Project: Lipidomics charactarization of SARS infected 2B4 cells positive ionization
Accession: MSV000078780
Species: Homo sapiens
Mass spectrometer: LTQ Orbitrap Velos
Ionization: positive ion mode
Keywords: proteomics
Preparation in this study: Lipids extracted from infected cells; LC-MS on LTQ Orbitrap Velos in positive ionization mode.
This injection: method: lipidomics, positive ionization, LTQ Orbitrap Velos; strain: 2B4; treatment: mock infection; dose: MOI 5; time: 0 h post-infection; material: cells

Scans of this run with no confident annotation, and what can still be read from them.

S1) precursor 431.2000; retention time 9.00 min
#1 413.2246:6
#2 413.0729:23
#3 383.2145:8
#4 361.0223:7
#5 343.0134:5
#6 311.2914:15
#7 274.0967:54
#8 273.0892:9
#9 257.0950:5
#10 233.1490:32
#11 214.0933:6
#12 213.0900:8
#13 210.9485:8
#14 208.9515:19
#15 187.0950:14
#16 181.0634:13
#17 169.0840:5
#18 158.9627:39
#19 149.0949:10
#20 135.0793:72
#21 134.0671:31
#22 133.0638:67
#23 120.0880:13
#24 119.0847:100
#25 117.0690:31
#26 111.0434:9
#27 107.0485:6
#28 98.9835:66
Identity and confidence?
Low-mass fragments fit 119.0847 C9H11+, 117.0690 C9H9+, 111.0434 C6H7O2+, 107.0485 C7H7O+.

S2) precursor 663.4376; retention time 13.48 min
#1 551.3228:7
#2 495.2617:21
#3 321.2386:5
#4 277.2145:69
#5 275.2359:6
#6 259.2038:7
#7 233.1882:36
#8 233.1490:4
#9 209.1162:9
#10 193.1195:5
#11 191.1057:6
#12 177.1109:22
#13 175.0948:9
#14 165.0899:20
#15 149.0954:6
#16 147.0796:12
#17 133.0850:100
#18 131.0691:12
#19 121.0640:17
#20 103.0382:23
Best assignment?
Low-mass fragments fit 149.0954 C10H13O+, 133.0850 C6H13O3+, 121.0640 C8H9O+, 103.0382 C4H7O3+. Often a marker: 133.0850 (polyethylene glycol unit); isomers are possible. Formula candidates: C33H63N2O11+, score 0.16.

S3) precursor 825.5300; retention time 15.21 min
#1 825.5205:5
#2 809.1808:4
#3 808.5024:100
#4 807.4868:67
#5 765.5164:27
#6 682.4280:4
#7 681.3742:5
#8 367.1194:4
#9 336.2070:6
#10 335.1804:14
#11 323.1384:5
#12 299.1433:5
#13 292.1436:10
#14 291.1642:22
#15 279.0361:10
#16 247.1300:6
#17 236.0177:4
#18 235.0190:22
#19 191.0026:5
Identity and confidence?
Tentative composition C46H73N4O9+.
Assigned peaks: 235.0190 C6H7N2O8+; 236.0177 C10H6NO6+; 291.1642 C11H23N4O5+; 299.1433 C10H23N2O8+; 323.1384 C19H19N2O3+; 335.1804 C14H27N2O7+; 367.1194 C27H15N2+; 682.4280 C40H60NO8+; 808.5024 C46H70N3O9+ (loss of NH3)

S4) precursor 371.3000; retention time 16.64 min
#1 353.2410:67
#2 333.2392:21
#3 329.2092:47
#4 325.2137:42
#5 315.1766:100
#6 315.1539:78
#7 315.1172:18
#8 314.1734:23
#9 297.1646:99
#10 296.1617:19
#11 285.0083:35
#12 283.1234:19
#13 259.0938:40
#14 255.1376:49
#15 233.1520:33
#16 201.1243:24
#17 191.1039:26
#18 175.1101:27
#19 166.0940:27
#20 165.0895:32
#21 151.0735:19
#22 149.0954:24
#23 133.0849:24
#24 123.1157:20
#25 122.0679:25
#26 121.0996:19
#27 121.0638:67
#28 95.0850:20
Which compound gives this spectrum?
Low-mass fragments fit 149.0954 C10H13O+, 123.1157 C9H15+, 121.0996 C9H13+, 95.0850 C7H11+.

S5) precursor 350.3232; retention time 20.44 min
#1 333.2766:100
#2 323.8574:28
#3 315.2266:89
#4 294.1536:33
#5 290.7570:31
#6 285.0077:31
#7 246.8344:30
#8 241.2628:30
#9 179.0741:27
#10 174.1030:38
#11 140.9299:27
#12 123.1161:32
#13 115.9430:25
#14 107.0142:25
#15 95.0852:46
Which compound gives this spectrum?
Low-mass fragments fit 123.1161 C9H15+, 95.0852 C7H11+.

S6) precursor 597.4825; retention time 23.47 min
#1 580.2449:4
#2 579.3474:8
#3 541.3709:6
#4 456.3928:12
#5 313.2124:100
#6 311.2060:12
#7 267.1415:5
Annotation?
Tentative composition C39H65O4+. Some main peaks are unassigned, so the spectrum may be mixed.

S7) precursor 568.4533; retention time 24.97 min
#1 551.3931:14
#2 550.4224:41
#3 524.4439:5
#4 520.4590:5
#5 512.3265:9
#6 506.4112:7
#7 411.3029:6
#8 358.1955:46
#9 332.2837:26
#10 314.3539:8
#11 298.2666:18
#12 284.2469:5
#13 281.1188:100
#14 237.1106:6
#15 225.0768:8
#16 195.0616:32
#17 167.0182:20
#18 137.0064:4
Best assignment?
Tentative composition C33H62NO6+.

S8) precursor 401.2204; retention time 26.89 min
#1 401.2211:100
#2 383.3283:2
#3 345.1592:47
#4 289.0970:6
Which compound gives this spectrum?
Precursor loses C4H8 to 345.1592. Formula candidates: C25H34ClO2+, score 0.10.

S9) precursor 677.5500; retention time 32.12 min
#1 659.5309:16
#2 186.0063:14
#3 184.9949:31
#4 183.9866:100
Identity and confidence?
Tentative composition C37H78N2O6P+. This scan alone may not settle the call.

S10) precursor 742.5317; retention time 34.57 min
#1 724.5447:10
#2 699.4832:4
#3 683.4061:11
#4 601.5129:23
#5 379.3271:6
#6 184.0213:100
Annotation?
Tentative composition C41H77NO8P+. This scan alone may not settle the call.

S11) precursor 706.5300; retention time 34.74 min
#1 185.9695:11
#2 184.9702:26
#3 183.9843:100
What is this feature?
Formula candidates: C36H78NNaO8P+, score 0.16.

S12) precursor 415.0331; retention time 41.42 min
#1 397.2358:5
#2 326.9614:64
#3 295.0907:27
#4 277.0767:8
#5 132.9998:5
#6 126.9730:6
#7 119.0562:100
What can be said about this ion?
Formula candidates: C16H16ClN2O7S+, score 0.16.

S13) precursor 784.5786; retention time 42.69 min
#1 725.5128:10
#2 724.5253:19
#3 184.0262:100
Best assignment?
Tentative composition C44H83NO8P+.
Assigned peaks: 184.0262 C8H9O3P+•; 724.5253 C41H75NO7P+ (loss of C3H8O)

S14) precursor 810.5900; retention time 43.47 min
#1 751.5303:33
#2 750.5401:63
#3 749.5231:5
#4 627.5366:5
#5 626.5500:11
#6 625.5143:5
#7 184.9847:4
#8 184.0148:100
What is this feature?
Ion C46H85NO8P+, likely [M+H]+ of C46H84NO8P; structure open. This scan alone may not settle the call.
Assigned peaks: 184.0148 C7H7NO3P+; 750.5401 C43H77NO7P+ (loss of C3H8O)

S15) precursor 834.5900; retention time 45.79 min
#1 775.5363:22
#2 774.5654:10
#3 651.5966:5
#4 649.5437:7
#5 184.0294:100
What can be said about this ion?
Tentative composition C46H86NNaO8P+. Another ion of the same compound would help confirm this.

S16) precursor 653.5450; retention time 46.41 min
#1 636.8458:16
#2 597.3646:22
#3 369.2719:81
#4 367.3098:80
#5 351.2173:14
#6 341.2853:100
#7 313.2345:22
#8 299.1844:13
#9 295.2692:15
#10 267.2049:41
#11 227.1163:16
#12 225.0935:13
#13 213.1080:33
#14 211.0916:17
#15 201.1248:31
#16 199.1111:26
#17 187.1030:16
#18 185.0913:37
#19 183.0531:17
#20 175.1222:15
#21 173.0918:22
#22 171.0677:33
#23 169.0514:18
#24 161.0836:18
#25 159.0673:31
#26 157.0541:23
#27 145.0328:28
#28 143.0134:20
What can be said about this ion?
The ion is C43H73O4+. This scan alone may not settle the call. Some main peaks are unassigned, so the spectrum may be mixed.

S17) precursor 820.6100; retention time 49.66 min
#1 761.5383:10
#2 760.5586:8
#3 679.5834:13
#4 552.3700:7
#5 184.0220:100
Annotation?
Tentative composition C46H88NNaO7P+. Another ion of the same compound would help confirm this.

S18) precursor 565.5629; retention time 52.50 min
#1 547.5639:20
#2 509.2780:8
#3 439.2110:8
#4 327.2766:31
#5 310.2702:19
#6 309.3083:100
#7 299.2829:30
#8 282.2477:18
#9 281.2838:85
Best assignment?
The ion is C36H73N2O2+. This scan alone may not settle the call. Some main peaks are unassigned, so the spectrum may be mixed.

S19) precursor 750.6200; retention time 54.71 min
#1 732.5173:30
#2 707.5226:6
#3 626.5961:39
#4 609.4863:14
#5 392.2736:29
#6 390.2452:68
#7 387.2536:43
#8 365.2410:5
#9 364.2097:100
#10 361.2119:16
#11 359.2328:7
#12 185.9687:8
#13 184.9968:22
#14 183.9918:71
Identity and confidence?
Tentative composition C45H84NO7+. This scan alone may not settle the call.
Assigned peaks: 359.2328 C26H31O+; 361.2119 C25H29O2+; 364.2097 C20H30NO5+; 390.2452 C19H36NO7+; 626.5961 C43H78O2+•
